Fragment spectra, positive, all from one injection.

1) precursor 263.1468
Low [<5%]:
60.081 / 70.065 / 84.045 [C4H6NO+] / 84.081 / 86.097 [C5H12N+] / 88.039 / 102.055 / 130.050 / 132.101 / 133.061 / 146.093 / 200.128 / 228.123 / 246.134
Mid [5-20%]:
85.029 [C4H5O2+] / 90.055 [C3H8NO2+] / 118.086 [C5H12NO2+] / 134.045 [C4H8NO4+]
High [>20%]:
132.077 [C4H10N3O2+]
What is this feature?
Ion formula probably C8H19N6O4+. Likely class: Carboxylic acids and derivatives. Retention 20 s.

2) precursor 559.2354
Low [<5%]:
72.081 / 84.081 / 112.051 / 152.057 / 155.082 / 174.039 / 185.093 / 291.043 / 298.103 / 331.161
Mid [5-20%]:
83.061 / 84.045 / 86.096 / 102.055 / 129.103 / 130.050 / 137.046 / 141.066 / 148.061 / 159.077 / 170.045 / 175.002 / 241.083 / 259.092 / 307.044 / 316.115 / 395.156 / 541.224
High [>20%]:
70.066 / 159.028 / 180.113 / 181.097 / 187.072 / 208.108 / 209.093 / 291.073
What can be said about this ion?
Precursor loses H2O to 541.224. Low-mass fragments fit 170.045 C7H8NO4+, 159.077 C6H11N2O3+, 148.061 C5H10NO4+, 141.066 C6H9N2O2+, 137.046 C5H5N4O+, 130.050 C5H8NO3+, 129.103 C6H13N2O+, 102.055 C4H8NO2+, 86.096 C5H12N+, 84.045 C4H6NO+, 83.061 C4H7N2+, 70.066 C4H8N+. Retention 25 s.

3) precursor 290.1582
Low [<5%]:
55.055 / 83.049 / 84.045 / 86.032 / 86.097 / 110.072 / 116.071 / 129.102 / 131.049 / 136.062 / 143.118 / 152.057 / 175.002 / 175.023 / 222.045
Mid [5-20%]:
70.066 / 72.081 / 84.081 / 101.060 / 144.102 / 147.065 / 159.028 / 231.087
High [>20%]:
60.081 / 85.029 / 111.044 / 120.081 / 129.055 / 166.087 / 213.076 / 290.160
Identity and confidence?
Low-mass fragments fit 147.065 C6H11O4+, 129.055 C6H9O3+, 120.081 C8H10N+, 111.044 C6H7O2+, 101.060 C5H9O2+, 85.029 C4H5O2+, 84.081 C5H10N+, 72.081 C4H10N+, 70.066 C4H8N+, 60.081 C3H10N+. Retention 28 s.

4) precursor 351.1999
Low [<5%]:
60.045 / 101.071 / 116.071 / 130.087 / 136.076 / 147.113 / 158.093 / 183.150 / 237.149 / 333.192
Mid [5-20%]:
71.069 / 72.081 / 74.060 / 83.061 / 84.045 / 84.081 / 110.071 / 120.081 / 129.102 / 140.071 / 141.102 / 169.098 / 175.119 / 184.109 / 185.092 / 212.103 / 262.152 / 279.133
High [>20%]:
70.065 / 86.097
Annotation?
Low-mass fragments fit 169.098 C8H13N2O2+, 141.102 C7H13N2O+, 140.071 C7H10NO2+, 129.102 C6H13N2O+, 120.081 C8H10N+, 110.071 C5H8N3+, 86.097 C5H12N+, 84.081 C5H10N+, 84.045 C4H6NO+, 83.061 C4H7N2+, 74.060 C3H8NO+, 72.081 C4H10N+, 70.065 C4H8N+. Retention 40 s.

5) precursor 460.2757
Low [<5%]:
87.056 [C3H7N2O+] / 99.055 / 104.906 / 114.055 / 120.081 / 127.087 / 129.066 / 136.074 / 143.082 / 146.027 / 148.060 / 158.092 / 173.094 / 173.130 / 199.108 / 201.088 [C8H13N2O4+] / 201.124 / 327.164 / 347.234 / 396.363 / 423.068
Mid [5-20%]:
72.081 [C4H10N+] / 84.045 [C4H6NO+] / 102.055 [C4H8NO2+] / 130.087 [C6H12NO2+] / 185.092 [C8H13N2O3+] / 216.135 [C9H18N3O3+] / 227.139 [C11H19N2O3+] / 256.129 [C11H18N3O4+]
High [>20%]:
70.065 [C4H8N+] / 84.081 [C5H10N+] / 86.097 [C5H12N+] / 129.102 [C6H13N2O+] / 147.113 [C6H15N2O2+] / 234.145 [C9H20N3O4+] / 460.279 [C20H38N5O7+ (precursor)]
Identity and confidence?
C20H38N5O7+; most likely C20H37N5O7 as [M+H]+. No structure assigned. This scan alone may not settle the call. Retention 43 s.

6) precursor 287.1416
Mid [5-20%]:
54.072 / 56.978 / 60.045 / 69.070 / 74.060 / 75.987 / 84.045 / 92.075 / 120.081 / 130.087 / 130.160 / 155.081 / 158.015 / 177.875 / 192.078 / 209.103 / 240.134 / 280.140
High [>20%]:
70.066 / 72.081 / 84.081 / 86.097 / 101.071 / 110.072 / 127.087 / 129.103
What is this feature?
Low-mass fragments fit 155.081 C7H11N2O2+, 130.160 C8H20N+, 129.103 C6H13N2O+, 127.087 C6H11N2O+, 120.081 C8H10N+, 101.071 C4H9N2O+, 86.097 C5H12N+, 84.081 C5H10N+, 84.045 C4H6NO+, 74.060 C3H8NO+, 72.081 C4H10N+, 70.066 C4H8N+, 69.070 C5H9+. Retention 66 s.

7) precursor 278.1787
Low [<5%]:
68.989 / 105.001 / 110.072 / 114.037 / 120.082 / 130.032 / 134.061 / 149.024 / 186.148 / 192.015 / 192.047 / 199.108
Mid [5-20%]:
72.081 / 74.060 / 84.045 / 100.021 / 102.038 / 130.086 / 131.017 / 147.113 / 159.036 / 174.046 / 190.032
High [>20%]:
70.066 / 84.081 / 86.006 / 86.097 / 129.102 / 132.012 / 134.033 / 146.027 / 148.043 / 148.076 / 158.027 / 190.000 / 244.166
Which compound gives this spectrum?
Formula candidates: C13H28NO3S+ (65% of fragment height). Top candidate: [M+H]+ of C13H27NO3S. Under C13H28NO3S+: main product ions: 148.043 C5H10NO2S+, 146.027 C5H8NO2S+, 132.012 C4H6NO2S+, 131.017 C5H7O2S+, 130.086 C6H12NO2+, 102.038 C4H8NS+, 100.021 C4H6NS+, 86.097 C5H12N+, 86.006 C3H4NS+, 84.081 C5H10N+, 84.045 C4H6NO+, 74.060 C3H8NO+, 72.081 C4H10N+, 70.066 C4H8N+. Retention 73 s.

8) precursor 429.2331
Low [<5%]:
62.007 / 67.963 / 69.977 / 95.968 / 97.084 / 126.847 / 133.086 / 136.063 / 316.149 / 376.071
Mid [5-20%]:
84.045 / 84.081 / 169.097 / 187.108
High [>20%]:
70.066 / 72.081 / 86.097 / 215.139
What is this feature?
Low-mass fragments fit 169.097 C8H13N2O2+, 86.097 C5H12N+, 84.081 C5H10N+, 84.045 C4H6NO+, 72.081 C4H10N+, 70.066 C4H8N+. Retention 82 s.
